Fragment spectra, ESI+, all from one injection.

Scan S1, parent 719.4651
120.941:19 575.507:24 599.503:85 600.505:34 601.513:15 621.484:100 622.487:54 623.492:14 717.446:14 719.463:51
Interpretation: Tentative composition C39H69NaO8P+. Retention time: 373 s.

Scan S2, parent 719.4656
120.940:22 575.502:12 599.501:56[C37H68NaO4+] 600.508:27 601.509:12 621.485:100[C39H66NaO4+] 622.487:38 623.495:10 717.448:18 719.464:34[C39H69NaO8P+ (precursor)]
Interpretation: Tentative composition C39H69NaO8P+. Retention time: 372 s.

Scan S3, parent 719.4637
120.940:29 263.221:16[C14H31O4+] 576.504:15 599.502:65[C37H68NaO4+] 600.504:37 601.513:23 621.485:100[C39H66NaO4+] 622.492:43[C39H67NaO4+•] 717.452:19 719.467:39[C39H69NaO8P+ (precursor)]
Interpretation: Tentative composition C39H69NaO8P+. Retention time: 371 s.

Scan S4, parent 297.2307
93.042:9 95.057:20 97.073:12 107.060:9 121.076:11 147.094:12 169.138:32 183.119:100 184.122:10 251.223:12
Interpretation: Small ions: 121.076 C7H9N2+, 107.060 C6H7N2+. Retention time: 322 s.

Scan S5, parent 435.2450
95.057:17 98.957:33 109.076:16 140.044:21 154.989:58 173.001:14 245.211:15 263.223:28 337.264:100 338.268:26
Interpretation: Small ions: 109.076 C6H9N2+. Retention time: 303 s.

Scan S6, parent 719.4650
120.940:18 575.504:22[C37H67O4+] 576.508:15 599.504:66[C37H68NaO4+] 600.506:33 601.513:16 621.486:100[C39H66NaO4+] 622.491:47 717.443:16 719.463:44[C39H69NaO8P+ (precursor)]
Interpretation: Tentative composition C39H69NaO8P+. Retention time: 409 s.

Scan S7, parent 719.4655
120.940:13 263.222:12[C14H31O4+] 575.501:16 599.503:65[C37H68NaO4+] 600.508:25 601.512:16 621.485:100[C39H66NaO4+] 622.487:36 623.496:13 719.465:39[C39H69NaO8P+ (precursor)]
Interpretation: Tentative composition C39H69NaO8P+. Retention time: 406 s.

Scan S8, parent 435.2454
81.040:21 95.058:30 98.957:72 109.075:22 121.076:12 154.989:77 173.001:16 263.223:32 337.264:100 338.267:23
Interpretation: Small ions: 121.076 C7H9N2+. Retention time: 305 s.

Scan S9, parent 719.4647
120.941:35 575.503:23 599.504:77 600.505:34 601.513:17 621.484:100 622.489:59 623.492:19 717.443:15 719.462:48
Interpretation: Tentative composition C39H69NaO8P+. Retention time: 408 s.

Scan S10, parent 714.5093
120.942:11 154.988:5 263.224:10[C17H29NO+•] 337.267:9 575.504:23[C37H67O4+] 576.507:6 599.504:100 600.503:34 601.505:5 621.485:51[C34H70O7P+]
Interpretation: Probably PE 34:3, C39H72NO8P, as [M+H]+. A better scan would help confirm this. Retention time: 397 s.

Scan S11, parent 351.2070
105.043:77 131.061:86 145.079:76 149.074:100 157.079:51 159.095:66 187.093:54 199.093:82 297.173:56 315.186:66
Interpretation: Precursor loses 2 H2O to 315.186, 3 H2O to 297.173. Retention time: 266 s.

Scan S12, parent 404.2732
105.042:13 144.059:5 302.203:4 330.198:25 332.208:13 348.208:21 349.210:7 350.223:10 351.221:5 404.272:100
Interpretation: Unassigned. Retention time: 221 s.

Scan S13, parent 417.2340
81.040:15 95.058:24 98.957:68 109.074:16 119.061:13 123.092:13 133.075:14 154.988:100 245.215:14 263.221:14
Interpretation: Small ions: 123.092 C7H11N2+, 119.061 C7H7N2+. Retention time: 305 s.

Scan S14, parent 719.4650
120.942:25 575.503:36 576.503:14 599.501:63[C37H68NaO4+] 600.507:30 601.514:11 621.484:100[C39H66NaO4+] 622.488:42 717.448:11 719.463:37[C39H69NaO8P+ (precursor)]
Interpretation: Tentative composition C39H69NaO8P+. Retention time: 412 s.

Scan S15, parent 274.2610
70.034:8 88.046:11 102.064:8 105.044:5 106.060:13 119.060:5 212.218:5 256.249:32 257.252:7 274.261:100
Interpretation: Precursor loses H2O to 256.249. Retention time: 255 s.

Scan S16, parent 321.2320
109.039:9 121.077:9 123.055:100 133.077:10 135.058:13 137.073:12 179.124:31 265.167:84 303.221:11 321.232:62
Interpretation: Precursor loses H2O to 303.221. Small ions: 109.039 C5H5N2O+. Retention time: 356 s.

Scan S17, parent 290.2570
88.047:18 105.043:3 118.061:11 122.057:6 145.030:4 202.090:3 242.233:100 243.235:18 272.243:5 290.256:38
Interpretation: No confident match or formula. Retention time: 256 s.

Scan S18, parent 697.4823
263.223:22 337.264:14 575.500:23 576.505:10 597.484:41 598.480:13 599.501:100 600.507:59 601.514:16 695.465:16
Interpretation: C39H70O8P+; most likely C39H69O8P as [M+H]+. No structure assigned. Retention time: 412 s.

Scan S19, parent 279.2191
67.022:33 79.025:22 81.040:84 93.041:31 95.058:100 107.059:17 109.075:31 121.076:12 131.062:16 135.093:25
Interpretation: Small ions: 121.076 C7H9N2+. Retention time: 304 s.

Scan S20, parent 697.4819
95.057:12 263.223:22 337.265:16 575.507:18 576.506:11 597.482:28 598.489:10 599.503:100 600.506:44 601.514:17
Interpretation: C39H70O8P+; most likely C39H69O8P as [M+H]+. No structure assigned. Retention time: 411 s.

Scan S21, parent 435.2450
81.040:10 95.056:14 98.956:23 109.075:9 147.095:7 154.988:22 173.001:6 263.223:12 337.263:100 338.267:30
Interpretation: No annotation. Retention time: 301 s.

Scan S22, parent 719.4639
120.940:19 575.504:10 599.502:60[C37H68NaO4+] 600.505:28 601.510:19 621.483:100[C39H66NaO4+] 622.487:43 623.498:14[C39H68NaO4+] 717.442:13 719.465:45[C39H69NaO8P+ (precursor)]
Interpretation: Tentative composition C39H69NaO8P+. Retention time: 376 s.

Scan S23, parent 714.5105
95.057:7 123.091:10 263.223:19[C14H31O4+] 337.265:7 439.214:7 575.502:18[C37H67O4+] 599.502:100 600.504:36 601.511:12 621.485:55[C34H70O7P+]
Interpretation: Tentative composition C39H73NO8P+. Retention time: 401 s.

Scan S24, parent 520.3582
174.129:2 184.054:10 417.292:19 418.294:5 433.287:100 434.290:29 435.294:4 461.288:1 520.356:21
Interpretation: Formula candidates: C29H50N3O3S+ (84% of fragment height). Retention time: 302 s.

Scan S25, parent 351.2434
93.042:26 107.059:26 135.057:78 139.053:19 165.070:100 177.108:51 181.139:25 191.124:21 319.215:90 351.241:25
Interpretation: Tentative composition C23H31N2O+. A better scan would help confirm this. Retention time: 320 s.

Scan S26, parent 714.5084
95.057:7 120.940:6 263.223:18[C17H29NO+•] 337.264:9 575.501:21[C37H67O4+] 576.505:9 599.503:100 600.506:33 601.517:6 621.483:42[C34H70O7P+]
Interpretation: Probably PE 34:3, C39H72NO8P, as [M+H]+. A better scan would help confirm this. Retention time: 403 s.

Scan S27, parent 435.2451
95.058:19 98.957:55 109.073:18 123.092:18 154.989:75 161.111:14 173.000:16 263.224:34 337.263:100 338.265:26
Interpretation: Small ions: 123.092 C7H11N2+. Retention time: 308 s.

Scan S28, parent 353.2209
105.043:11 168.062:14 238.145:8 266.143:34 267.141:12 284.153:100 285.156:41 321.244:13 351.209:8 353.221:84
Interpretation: Tentative composition C20H30N2NaO2+. A better scan would help confirm this. Retention time: 230 s.

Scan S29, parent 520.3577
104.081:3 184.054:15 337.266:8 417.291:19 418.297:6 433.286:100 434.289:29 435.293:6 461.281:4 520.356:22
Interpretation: Formula candidates: C29H50N3O3S+ (70% of fragment height). Retention time: 309 s.

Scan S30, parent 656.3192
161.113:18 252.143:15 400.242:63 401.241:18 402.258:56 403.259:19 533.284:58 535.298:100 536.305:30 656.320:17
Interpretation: No annotation. Retention time: 225 s.

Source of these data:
Organism listed for the study: Several mushrooms species
Mass spectrometer: impact HD
Study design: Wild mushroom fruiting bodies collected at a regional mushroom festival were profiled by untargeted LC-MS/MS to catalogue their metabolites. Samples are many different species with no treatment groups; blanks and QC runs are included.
Material: mushroom fruiting body tissue
Extract: methanol
Setting: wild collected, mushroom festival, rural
Data set: Mount Pisgah Mushrooms 2019 Samples
